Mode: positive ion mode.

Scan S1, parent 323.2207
mz:121.1005 ab:24 C9H13+
mz:133.1006 ab:48 C10H13+ (C9H18O4 lost)
mz:140.0370 ab:79
mz:141.0410 ab:18
mz:147.1163 ab:30 C11H15+ (C8H16O4 lost)
mz:203.1788 ab:23 C15H23+ (C4H8O4 lost)
mz:213.1630 ab:51 C16H21+ (C3H10O4 lost)
mz:231.1735 ab:100 C16H23O+ (C3H8O3 lost)
mz:235.0947 ab:18
mz:291.1584 ab:18
Assignment: Ion formula probably C19H31O4+. A better scan would help confirm this. Retention time: 8.4 min.

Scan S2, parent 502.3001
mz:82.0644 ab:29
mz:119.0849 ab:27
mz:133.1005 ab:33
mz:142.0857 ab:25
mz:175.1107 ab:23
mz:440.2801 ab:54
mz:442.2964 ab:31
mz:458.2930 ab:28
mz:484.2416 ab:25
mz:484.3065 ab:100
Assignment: Low-mass fragments fit 142.0857 C7H12NO2+, 133.1005 C10H13+, 119.0849 C9H11+, 82.0644 C5H8N+. No formula scored well. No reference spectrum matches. Retention time: 8.4 min.

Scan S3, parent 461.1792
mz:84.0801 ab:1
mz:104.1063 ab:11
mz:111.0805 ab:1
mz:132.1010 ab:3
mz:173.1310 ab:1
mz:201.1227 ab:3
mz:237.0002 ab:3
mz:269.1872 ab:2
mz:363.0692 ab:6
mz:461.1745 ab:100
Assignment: Low-mass fragments fit 132.1010 C6H14NO2+, 104.1063 C5H14NO+, 84.0801 C5H10N+. Commonly read as 104.1063 (choline), though other structures fit. No formula scored well. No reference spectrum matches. Retention time: 8.4 min.

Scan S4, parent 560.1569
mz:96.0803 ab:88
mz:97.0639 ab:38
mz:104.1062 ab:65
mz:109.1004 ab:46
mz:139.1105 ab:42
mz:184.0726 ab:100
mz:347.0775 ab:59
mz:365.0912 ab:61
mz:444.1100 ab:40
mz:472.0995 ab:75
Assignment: Low-mass fragments fit 109.1004 C8H13+, 104.1062 C5H14NO+, 97.0639 C6H9O+, 96.0803 C6H10N+. Commonly read as 104.1062 (choline), though other structures fit. No formula scored well. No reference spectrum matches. Retention time: 8.4 min.

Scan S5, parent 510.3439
mz:86.0958 ab:3
mz:104.1062 ab:90 C5H14NO+
mz:105.1094 ab:10
mz:132.1011 ab:29 C6H14NO2+
mz:133.1046 ab:4
mz:178.1065 ab:6 C7H16NO4+
mz:510.3381 ab:100 C28H48NO7+ (precursor)
Assignment: [M+H]+ of C28H47NO7; probably LDGCC 18:4, CCC=CCC=CCC=CCC=CCCCCC(=O)OCC(O)COC(OCC[N+](C)(C)C)C(=O)[O-] or a near isomer. Class: Fatty Acyls. Retention time: 8.5 min.
Possible structures for C28H47NO7 [M+H]+ (probability): LDGCC 18:4, CCC=CCC=CCC=CCC=CCCCCC(=O)OCC(O)COC(OCC[N+](C)(C)C)C(=O)[O-] (0.77) | other (0.23)

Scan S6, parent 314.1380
mz:268.0959 ab:21 C16H14NO3+ (C2H6O lost)
mz:269.0993 ab:3
mz:286.1064 ab:100 C16H16NO4+ (C2H4 lost)
mz:287.1096 ab:14
Assignment: [M+H]+ of C18H19NO4, probably Coumarin 314, CCOC(=O)c1cc2cc3c4c(c2oc1=O)CCCN4CCC3. Retention time: 8.5 min.
Possible structures for C18H19NO4 [M+H]+ (probability): Coumarin 314, CCOC(=O)c1cc2cc3c4c(c2oc1=O)CCCN4CCC3 (0.86) | other (0.14)

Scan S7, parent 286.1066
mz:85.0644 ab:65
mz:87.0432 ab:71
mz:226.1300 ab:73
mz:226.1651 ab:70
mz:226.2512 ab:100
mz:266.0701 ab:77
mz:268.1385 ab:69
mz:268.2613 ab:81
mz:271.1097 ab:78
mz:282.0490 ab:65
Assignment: The ion is C16H16NO4+. A better scan would help confirm this. Retention time: 8.5 min.

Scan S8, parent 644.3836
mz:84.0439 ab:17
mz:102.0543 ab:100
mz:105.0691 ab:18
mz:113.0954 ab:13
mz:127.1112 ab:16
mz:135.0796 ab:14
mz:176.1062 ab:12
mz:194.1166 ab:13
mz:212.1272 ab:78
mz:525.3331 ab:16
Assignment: Ranked ion formulas (unconfirmed): C29H58NO14+, score 0.67. Under C29H58NO14+: fragments: 212.1272 C11H18NO3+, 194.1166 C11H16NO2+, 176.1062 C11H14NO+, 135.0796 C9H11O+, 127.1112 C8H15O+, 113.0954 C7H13O+, 105.0691 C8H9+. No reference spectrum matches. Retention time: 8.7 min.

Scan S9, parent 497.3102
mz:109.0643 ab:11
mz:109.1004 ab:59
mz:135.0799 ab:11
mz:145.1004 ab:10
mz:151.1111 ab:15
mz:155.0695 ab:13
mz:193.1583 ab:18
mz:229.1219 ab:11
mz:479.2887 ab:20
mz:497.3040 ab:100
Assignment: Low-mass fragments fit 155.0695 C8H11O3+, 151.1111 C10H15O+, 145.1004 C11H13+, 135.0799 C9H11O+, 109.1004 C8H13+, 109.0643 C7H9O+. No formula scored well. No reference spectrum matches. Retention time: 8.7 min.

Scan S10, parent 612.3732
mz:89.0591 ab:85 C4H9O2+
mz:105.0693 ab:78 C8H9+
mz:121.0642 ab:100 C8H9O+
mz:133.0854 ab:82 C6H13O3+
mz:147.0800 ab:24 C10H11O+
mz:165.0903 ab:29 C10H13O2+
mz:177.1112 ab:17 C8H17O4+
mz:225.1258 ab:21 C16H17O+
mz:269.1524 ab:31 C18H21O2+
mz:612.3793 ab:28
Assignment: Ion C32H54NO10+, likely [M+NH4]+ of C32H50O10; structure open. Retention time: 8.8 min.
Possible structures for C32H50O10 [M+NH4]+ (probability): CC(c1ccccc1)c1ccc(OCCOCCOCCOCCOCCOCCOCCOCCOCCO)cc1 (in silico) (0.09) | OCCOCCOCCOCCOCCOCCOCCOCCOCCOc1ccccc1CCc1ccccc1 (in silico) (0.03) | other (0.88)

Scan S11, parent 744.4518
mz:87.0436 ab:17 C4H7O2+
mz:89.0591 ab:86 C4H9O2+
mz:105.0693 ab:92 C8H9+
mz:121.0642 ab:100 C8H9O+
mz:133.0853 ab:79 C6H13O3+
mz:147.0800 ab:28 C10H11O+
mz:149.0954 ab:19 C10H13O+
mz:165.0902 ab:16 C10H13O2+
mz:269.1525 ab:32 C18H21O2+
mz:744.4536 ab:27 C38H66NO13+ (precursor)
Assignment: Ion C38H66NO13+, likely [M+NH4]+ of C38H62O13; structure open. Retention time: 8.8 min.
Possible structures for C38H62O13 [M+NH4]+ (probability): OCCOCCOCCOCCOCCOCCOCCOCCOCCOCCOCCOCCOc1ccc(CCc2ccccc2)cc1 (in silico) (0.09) | CC(c1ccccc1)c1ccc(OCCOCCOCCOCCOCCOCCOCCOCCOCCOCCOCCOCCO)cc1 (in silico) (0.04) | OCCOCCOCCOCCOCCOCCOCCOCCOCCOCCOCCOCCOc1ccccc1CCc1ccccc1 (in silico) (0.03) | other (0.84)

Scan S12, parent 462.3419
mz:86.0961 ab:1
mz:104.1065 ab:41 C5H14NO+
mz:105.1097 ab:3
mz:132.1015 ab:12 C6H14NO2+
mz:462.3413 ab:100 C24H48NO7+ (precursor)
Assignment: Tentatively LDGCC 14:0, CCCCCCCCCCCCCC(=O)OCC(O)COC(OCC[N+](C)(C)C)C(=O)[O-] or a related isomer (C24H47NO7, [M+H]+). Retention time: 8.8 min.
Possible structures for C24H47NO7 [M+H]+ (probability): LDGCC 14:0, CCCCCCCCCCCCCC(=O)OCC(O)COC(OCC[N+](C)(C)C)C(=O)[O-] (0.63) | other (0.37)

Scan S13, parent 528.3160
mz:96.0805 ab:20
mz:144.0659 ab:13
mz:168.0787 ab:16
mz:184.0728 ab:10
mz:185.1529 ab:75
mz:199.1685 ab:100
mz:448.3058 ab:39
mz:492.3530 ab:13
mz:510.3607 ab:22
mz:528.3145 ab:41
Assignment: Low-mass fragments fit 96.0805 C6H10N+. No formula scored well. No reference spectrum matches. Retention time: 8.8 min.

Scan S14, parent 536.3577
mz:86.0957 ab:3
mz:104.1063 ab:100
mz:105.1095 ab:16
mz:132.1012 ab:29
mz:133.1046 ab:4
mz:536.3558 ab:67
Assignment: Ranked ion formulas (unconfirmed): C30H50NO7+, score 0.68. The first would be C30H49NO7 as [M+H]+. Under C30H50NO7+: fragments: 132.1012 C6H14NO2+, 104.1063 C5H14NO+. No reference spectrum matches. Retention time: 8.8 min.

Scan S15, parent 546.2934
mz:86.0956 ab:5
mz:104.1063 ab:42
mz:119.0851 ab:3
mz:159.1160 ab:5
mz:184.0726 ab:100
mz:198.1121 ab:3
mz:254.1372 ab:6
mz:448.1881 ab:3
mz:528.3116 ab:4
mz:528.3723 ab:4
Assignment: Low-mass fragments fit 104.1063 C5H14NO+, 86.0956 C5H12N+. Commonly read as 104.1063 (choline), though other structures fit. Ranked ion formulas (unconfirmed): C23H48NO11S+, score 0.38. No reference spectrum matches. Retention time: 8.9 min.

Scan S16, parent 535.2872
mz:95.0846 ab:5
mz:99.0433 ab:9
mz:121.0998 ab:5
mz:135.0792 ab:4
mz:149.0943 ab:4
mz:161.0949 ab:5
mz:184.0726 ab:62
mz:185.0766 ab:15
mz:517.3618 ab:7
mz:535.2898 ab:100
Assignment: Low-mass fragments fit 161.0949 C11H13O+, 99.0433 C5H7O2+, 95.0846 C7H11+. No formula scored well. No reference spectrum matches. Retention time: 9.0 min.

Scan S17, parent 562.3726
mz:86.0959 ab:3
mz:104.1064 ab:100 C5H14NO+
mz:105.1096 ab:9
mz:132.1013 ab:35 C6H14NO2+
mz:133.1051 ab:3
mz:178.1068 ab:10 C7H16NO4+
mz:562.3704 ab:63 C32H52NO7+ (precursor)
Assignment: Tentatively LDGCC 22:6, CCC=CCC=CCC=CCC=CCC=CCC=CCCC(=O)OCC(O)COC(OCC[N+](C)(C)C)C(=O)[O-] or a related isomer (C32H51NO7, [M+H]+). Retention time: 9.0 min.
Possible structures for C32H51NO7 [M+H]+ (probability): LDGCC 22:6, CCC=CCC=CCC=CCC=CCC=CCC=CCCC(=O)OCC(O)COC(OCC[N+](C)(C)C)C(=O)[O-] (0.65) | CCC=CCC=CCC=CCC=CCC=CCC=CCCC(=O)OC(CO)COC(OCC[N+](C)(C)C)C(=O)[O-] (in silico) (0.03) | other (0.32)

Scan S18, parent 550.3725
mz:84.0803 ab:2 C5H10N+
mz:86.0958 ab:2 C5H12N+
mz:104.1063 ab:18 C5H14NO+
mz:132.1013 ab:5 C6H14NO2+
mz:192.1223 ab:2 C8H18NO4+
mz:442.2928 ab:5
mz:460.3035 ab:4 C27H42NO5+ (C4H10O2 lost)
mz:486.3201 ab:4 C29H44NO5+ (C2H8O2 lost)
mz:532.3591 ab:1 C31H50NO6+ (H2O lost)
mz:550.3729 ab:100 C31H52NO7+ (precursor)
Assignment: Ion formula probably C31H52NO7+. Retention time: 9.0 min.

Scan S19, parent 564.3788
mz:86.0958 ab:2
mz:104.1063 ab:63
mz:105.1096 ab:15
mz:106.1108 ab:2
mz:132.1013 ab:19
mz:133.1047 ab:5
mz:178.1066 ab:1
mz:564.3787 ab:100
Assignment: Low-mass fragments fit 132.1013 C6H14NO2+, 104.1063 C5H14NO+. Commonly read as 104.1063 (choline), though other structures fit. Ranked ion formulas (unconfirmed): C34H50N3O4+, score 0.35. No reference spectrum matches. Retention time: 9.1 min.

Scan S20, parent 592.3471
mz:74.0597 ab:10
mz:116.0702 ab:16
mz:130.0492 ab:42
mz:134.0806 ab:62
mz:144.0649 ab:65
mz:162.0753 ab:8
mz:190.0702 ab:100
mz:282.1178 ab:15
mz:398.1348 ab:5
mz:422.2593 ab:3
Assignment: Ranked ion formulas (unconfirmed): C32H50NO9+, score 0.74. Under C32H50NO9+: assigned ions: 282.1178 C10H20NO8+, 190.0702 C7H12NO5+, 162.0753 C6H12NO4+. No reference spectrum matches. Retention time: 9.1 min.

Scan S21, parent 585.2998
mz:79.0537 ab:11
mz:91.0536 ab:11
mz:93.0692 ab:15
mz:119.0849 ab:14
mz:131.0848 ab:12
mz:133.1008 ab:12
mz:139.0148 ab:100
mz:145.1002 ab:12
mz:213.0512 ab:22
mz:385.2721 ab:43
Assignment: Low-mass fragments fit 145.1002 C11H13+, 133.1008 C10H13+, 131.0848 C10H11+, 119.0849 C9H11+, 93.0692 C7H9+, 91.0536 C7H7+, 79.0537 C6H7+. No formula scored well. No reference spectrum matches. Retention time: 9.2 min.

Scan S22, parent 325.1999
mz:129.0899 ab:2
mz:181.0480 ab:3
mz:209.1163 ab:46 C12H17O3+ (C6H12O2 lost)
mz:237.1110 ab:100 C13H17O4+ (C5H12O lost)
mz:251.1262 ab:4
mz:251.1630 ab:3
mz:265.1794 ab:4 C16H25O3+ (C2H4O2 lost)
mz:269.1369 ab:15 C14H21O5+ (C4H8 lost)
mz:289.0029 ab:2
mz:293.1749 ab:8
Assignment: Ion C18H29O5+, likely [M+H]+ of C18H28O5; structure open. Retention time: 9.2 min.

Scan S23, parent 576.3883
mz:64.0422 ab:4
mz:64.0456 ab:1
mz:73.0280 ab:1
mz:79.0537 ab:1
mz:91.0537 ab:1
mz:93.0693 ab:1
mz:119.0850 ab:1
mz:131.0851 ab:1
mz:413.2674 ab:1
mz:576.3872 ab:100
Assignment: Ion formula probably C33H54NO7+. A better scan would help confirm this. Retention time: 9.2 min.

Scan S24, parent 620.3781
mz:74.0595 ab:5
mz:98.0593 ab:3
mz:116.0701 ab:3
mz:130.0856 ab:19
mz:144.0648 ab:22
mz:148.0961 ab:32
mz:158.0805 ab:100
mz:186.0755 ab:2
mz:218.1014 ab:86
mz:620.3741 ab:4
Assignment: Ranked ion formulas (unconfirmed): C34H54NO9+, score 0.84. Under C34H54NO9+: main product ions: 218.1014 C9H16NO5+, 158.0805 C7H12NO3+. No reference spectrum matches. Retention time: 9.3 min.

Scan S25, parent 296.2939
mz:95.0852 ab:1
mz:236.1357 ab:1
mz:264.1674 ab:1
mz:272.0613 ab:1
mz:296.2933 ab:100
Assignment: The ion is C19H38NO+. Possibly formed in the source. Retention time: 9.3 min.

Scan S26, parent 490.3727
mz:86.0959 ab:1
mz:104.1064 ab:59 C5H14NO+
mz:105.1095 ab:5
mz:132.1013 ab:16 C6H14NO2+
mz:133.1048 ab:2
mz:490.3720 ab:100 C26H52NO7+ (precursor)
Assignment: [M+H]+ of C26H51NO7; probably LDGCC 16:0, CCCCCCCCCCCCCCCC(=O)OCC(O)COC(OCC[N+](C)(C)C)C(=O)[O-] or a near isomer. Retention time: 9.3 min.
Possible structures for C26H51NO7 [M+H]+ (probability): LDGCC 16:0, CCCCCCCCCCCCCCCC(=O)OCC(O)COC(OCC[N+](C)(C)C)C(=O)[O-] (0.84) | other (0.16)

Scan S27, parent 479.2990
mz:95.0849 ab:48 C7H11+
mz:109.1007 ab:100 C8H13+
mz:121.1004 ab:48 C9H13+
mz:145.1007 ab:68 C11H13+
mz:151.1106 ab:54 C10H15O+
mz:187.1111 ab:54 C13H15O+
mz:193.1582 ab:93 C13H21O+
mz:205.1219 ab:64 C13H17O2+
mz:447.2707 ab:57 C26H39O6+ (CH4O lost)
mz:461.2677 ab:50
Assignment: Ion formula probably C27H43O7+. Retention time: 9.5 min.

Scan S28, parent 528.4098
mz:57.0696 ab:6 C4H9+
mz:71.0850 ab:18 C5H11+
mz:85.1006 ab:27 C6H13+
mz:87.0436 ab:6 C4H7O2+
mz:89.0591 ab:100 C4H9O2+
mz:107.0694 ab:9 C4H11O3+
mz:117.0903 ab:8 C6H13O2+
mz:133.0852 ab:78 C6H13O3+
mz:177.1113 ab:21 C8H17O4+
mz:492.3641 ab:12
Assignment: Tentatively CCCCCCCCCCOCCOCCOCCOCCOCCOCCOCCOCCO or a related isomer (C26H54O9, [M+NH4]+). Class: Organooxygen compounds. Retention time: 9.5 min.
Possible structures for C26H54O9 [M+NH4]+ (probability): CCCCCCCCCCOCCOCCOCCOCCOCCOCCOCCOCCO (0.70) | other (0.30)

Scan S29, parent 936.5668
mz:87.0439 ab:9 C4H7O2+
mz:89.0591 ab:51 C4H9O2+
mz:105.0691 ab:100 C8H9+
mz:121.0643 ab:11 C8H9O+
mz:131.0850 ab:12 C10H11+
mz:133.0852 ab:51 C6H13O3+
mz:147.0797 ab:22 C10H11O+
mz:225.1263 ab:60 C16H17O+
mz:269.1524 ab:11 C18H21O2+
mz:373.2155 ab:10 C26H29O2+
Assignment: Ion formula probably C50H82NO15+. Retention time: 9.6 min.

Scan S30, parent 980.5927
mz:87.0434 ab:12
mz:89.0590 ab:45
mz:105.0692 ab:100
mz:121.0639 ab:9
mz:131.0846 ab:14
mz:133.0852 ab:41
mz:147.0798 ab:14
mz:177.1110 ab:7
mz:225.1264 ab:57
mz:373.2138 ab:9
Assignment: Low-mass fragments fit 133.0852 C6H13O3+, 131.0846 C10H11+, 121.0639 C8H9O+, 105.0692 C8H9+, 89.0590 C4H9O2+, 87.0434 C4H7O2+. Commonly read as 133.0852 (polyethylene glycol unit), 89.0590 (polyethylene glycol unit), though other structures fit. No formula scored well. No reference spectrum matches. Retention time: 9.6 min.

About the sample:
Source given for the study: environmental samples
Acquired on: LTQ Orbitrap Elite
Setting: coastal pier, diel sampling
Material: seawater dissolved organic matter
Extract: PPL solid-phase extraction
Method: positive mode DDA LC-MS/MS, LTQ Orbitrap Elite
Study: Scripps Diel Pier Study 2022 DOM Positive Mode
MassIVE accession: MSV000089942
